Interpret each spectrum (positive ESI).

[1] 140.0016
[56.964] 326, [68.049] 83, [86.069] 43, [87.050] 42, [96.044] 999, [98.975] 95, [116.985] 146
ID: Formula: undetermined. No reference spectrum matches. Elutes at 8.0 min.

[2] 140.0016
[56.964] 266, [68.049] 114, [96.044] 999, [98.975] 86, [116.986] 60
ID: Formula: undetermined. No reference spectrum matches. Elutes at 8.4 min.

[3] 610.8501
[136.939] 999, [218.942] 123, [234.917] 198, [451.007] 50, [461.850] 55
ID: Reads as inorganic or metal-containing ion. Confidence 0.80. Elutes at 9.4 min.

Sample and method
Acquired on: Orbitrap ID-X
Study design: Students in a metabolomics course ran mouse fecal and cecal samples and mouse embryo samples across development. This run is a quality control injection for the experiment.
Run type: pooled QC
Method: MS2 acquisition, positive mode, Orbitrap ID-X
Project: Cold Spring Harbor metabolomics course Fecal,cecal,embryo mouse data
MassIVE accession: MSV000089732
